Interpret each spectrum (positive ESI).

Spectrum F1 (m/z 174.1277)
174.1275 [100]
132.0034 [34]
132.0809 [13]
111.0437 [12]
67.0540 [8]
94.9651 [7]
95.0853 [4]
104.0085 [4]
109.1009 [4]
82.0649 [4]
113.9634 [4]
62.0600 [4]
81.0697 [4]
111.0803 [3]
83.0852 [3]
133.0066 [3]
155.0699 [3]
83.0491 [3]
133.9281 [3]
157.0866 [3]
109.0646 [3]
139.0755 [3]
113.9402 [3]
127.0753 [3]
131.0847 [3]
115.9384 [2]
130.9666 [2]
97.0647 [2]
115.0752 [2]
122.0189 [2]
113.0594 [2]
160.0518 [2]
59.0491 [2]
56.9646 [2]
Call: Tentative composition C12H16N+. This spectrum alone may not be enough to confirm it. Retention time: 484 s.

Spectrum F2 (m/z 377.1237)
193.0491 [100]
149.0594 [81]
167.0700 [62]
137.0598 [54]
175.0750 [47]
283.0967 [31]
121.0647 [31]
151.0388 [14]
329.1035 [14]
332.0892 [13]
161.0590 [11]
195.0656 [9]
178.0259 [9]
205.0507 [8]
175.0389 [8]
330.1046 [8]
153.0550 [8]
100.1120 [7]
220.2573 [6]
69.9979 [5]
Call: C19H21O8+; most likely C19H20O8 as [M+H]+. No structure assigned. Estimated probability 0.80. Retention time: 484 s.
Assigned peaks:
  121.0647: C8H9O+
  137.0598: C8H9O2+
  149.0594: C9H9O2+
  151.0388: C8H7O3+
  153.0550: C8H9O3+
  161.0590: C10H9O2+
  167.0700: C9H11O3+
  175.0389: C10H7O3+
  175.0750: C11H11O2+
  193.0491: C10H9O4+ (C9H12O4 lost)
  195.0656: C10H11O4+ (C9H10O4 lost)
  283.0967: C17H15O4+ (C2H6O4 lost)
  329.1035: C18H17O6+ (CH4O2 lost)
  332.0892: C17H16O7+•

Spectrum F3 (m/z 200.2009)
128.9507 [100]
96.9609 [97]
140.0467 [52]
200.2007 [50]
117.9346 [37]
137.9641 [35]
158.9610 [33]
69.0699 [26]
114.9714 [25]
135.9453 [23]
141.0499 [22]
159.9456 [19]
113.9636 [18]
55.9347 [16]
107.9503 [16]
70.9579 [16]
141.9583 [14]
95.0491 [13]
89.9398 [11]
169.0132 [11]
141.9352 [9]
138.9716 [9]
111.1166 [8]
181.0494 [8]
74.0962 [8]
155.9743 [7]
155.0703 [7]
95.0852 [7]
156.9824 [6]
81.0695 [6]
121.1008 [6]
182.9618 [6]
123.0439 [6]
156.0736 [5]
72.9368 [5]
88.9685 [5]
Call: Tentative composition C12H26NO+. This scan alone may not settle the call. Some main peaks are unassigned, so the spectrum may be mixed. Retention time: 484 s.

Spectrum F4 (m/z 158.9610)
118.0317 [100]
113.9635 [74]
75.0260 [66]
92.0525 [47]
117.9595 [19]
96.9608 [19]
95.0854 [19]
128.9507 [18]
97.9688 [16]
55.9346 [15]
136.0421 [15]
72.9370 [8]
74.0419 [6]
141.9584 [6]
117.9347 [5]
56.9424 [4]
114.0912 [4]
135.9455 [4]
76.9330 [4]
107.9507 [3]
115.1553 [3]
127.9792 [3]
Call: Likely inorganic or metal-containing ion. This scan alone may not settle the call. Estimated probability 0.78. Retention time: 485 s.

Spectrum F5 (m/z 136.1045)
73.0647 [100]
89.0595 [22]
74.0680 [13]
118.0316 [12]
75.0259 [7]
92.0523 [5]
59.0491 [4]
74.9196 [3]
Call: [M+H]+ of C6H14O3, probably 2-(2-Ethoxyethoxy)ethanol, CCOCCOCCO. What was isolated is the M+1 isotope of that ion. Estimated probability 0.76. Retention time: 485 s.

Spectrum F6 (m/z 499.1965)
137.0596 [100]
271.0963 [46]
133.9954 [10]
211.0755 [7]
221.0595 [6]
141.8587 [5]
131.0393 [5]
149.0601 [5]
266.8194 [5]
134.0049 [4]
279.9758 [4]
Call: Tentative composition C27H31O9+. This ion alone may not settle the call. Estimated probability 0.69. Retention time: 486 s.
Assigned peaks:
  137.0596: C8H9O2+
  149.0601: C9H9O2+
  211.0755: C14H11O2+
  221.0595: C15H9O2+
  271.0963: C16H15O4+

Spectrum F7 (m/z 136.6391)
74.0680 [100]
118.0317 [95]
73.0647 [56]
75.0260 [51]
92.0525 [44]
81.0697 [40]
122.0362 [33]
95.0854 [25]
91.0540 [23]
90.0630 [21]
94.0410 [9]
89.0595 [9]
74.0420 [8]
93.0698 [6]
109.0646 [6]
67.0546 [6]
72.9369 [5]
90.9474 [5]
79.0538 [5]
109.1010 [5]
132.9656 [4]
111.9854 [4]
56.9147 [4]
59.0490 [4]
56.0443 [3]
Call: No formula scored well. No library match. Retention time: 486 s.

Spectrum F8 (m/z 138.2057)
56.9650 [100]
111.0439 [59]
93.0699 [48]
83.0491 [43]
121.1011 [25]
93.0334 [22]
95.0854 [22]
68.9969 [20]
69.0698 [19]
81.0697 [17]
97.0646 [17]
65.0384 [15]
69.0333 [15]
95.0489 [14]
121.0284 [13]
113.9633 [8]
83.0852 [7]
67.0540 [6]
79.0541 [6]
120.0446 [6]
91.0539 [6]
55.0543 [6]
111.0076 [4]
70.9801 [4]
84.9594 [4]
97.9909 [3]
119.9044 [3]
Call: No formula scored well. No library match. Retention time: 486 s.

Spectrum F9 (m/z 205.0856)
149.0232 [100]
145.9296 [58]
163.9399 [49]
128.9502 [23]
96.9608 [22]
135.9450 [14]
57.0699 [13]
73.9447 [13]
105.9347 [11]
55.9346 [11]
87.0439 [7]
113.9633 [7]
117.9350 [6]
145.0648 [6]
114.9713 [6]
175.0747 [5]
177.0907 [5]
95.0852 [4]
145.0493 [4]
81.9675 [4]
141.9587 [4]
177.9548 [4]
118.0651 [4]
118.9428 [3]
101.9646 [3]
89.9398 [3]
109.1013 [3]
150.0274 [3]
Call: Tentatively Monobutyl phthalate, CCCCOC(=O)c1ccccc1C(=O)O (C12H14O4, [M+H-H2O]+). Some main peaks are unassigned, so the spectrum may be mixed. Retention time: 487 s.

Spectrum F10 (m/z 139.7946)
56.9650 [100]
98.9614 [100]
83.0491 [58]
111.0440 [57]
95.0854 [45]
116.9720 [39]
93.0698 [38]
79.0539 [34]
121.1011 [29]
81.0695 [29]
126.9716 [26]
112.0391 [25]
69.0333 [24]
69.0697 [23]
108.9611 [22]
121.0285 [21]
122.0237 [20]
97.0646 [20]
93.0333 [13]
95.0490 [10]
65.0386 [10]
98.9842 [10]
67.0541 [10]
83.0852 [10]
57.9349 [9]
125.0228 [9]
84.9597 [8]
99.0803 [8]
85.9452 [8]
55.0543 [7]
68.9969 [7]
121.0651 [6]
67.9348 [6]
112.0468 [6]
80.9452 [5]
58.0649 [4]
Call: No formula scored well. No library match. Retention time: 487 s.

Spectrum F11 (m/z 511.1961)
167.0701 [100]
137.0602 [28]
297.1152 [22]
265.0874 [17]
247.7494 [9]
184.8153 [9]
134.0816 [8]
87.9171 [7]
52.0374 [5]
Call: By mass alone: 137.0602 C8H9O2+, 134.0816 C5H12NO3+. No formula scored well. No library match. Retention time: 488 s.

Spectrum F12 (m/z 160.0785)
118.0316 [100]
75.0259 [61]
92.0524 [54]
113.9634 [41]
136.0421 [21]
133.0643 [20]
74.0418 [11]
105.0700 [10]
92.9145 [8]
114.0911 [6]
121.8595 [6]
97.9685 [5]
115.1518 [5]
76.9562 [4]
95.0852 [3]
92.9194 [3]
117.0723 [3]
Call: Tentative composition C7H14NOS+. Estimated probability 0.57. Retention time: 489 s.
Assigned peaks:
  75.0259: C3H7S+ (C4H7NO lost)
  92.0524: C3H10NS+ (C4H4O lost)
  114.0911: C6H12NO+ (CH2S lost)
  118.0316: C4H8NOS+ (C3H6 lost)

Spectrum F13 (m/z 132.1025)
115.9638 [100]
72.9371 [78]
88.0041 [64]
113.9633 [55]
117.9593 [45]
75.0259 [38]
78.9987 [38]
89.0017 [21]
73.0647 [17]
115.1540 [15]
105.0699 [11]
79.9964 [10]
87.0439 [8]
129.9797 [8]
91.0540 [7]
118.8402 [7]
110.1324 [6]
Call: Tentative composition C6H14NO2+. This scan alone may not settle the call. Some main peaks are unassigned, so the spectrum may be mixed. Retention time: 489 s.

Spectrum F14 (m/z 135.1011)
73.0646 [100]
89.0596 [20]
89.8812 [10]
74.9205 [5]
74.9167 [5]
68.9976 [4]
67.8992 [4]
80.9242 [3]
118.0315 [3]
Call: [M+H]+ of C6H14O3, probably 2-(2-Ethoxyethoxy)ethanol, CCOCCOCCO. Likely class: Organooxygen compounds. This scan alone may not settle the call. Estimated probability 0.76. Retention time: 490 s.
Ranked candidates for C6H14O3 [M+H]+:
  2-(2-Ethoxyethoxy)ethanol, CCOCCOCCO: 76%
  other: 24%
Assigned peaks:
  73.0646: C4H9O+ (piece *CCOCC)
  89.0596: C4H9O2+ (C2H6O lost)

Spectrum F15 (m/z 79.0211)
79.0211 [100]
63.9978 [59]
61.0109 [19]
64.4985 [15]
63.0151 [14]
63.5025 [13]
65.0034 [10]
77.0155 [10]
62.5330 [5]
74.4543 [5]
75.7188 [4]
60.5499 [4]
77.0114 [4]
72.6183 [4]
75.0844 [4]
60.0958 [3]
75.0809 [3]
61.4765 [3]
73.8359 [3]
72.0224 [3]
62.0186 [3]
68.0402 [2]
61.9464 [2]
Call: [M+H]+ of C2H6OS; a weak lead is Dimethyl sulfoxide, C[S+](C)[O-] or something close to it. Estimated probability 0.70. Retention time: 490 s.
Ranked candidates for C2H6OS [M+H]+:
  Dimethyl sulfoxide, C[S+](C)[O-]: 39%
  2-Mercaptoethanol, OCCS: 12%
  other: 49%
Assigned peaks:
  61.0109: C2H5S+ (H2O lost)
  79.0211: C2H7OS+ precursor

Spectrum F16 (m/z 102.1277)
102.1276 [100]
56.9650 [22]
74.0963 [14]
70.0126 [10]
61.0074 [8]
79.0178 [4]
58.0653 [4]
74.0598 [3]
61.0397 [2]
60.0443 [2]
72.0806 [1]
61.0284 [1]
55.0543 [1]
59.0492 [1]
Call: Composition C6H16N+; not identified further. Retention time: 492 s.

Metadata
Organisms in the study include: Aspergillaceae sp., Meruliaceae sp.
MS platform: Q Exactive Plus
Extract: 50/50 methanol/water
Material: unwetted wood shavings
Study: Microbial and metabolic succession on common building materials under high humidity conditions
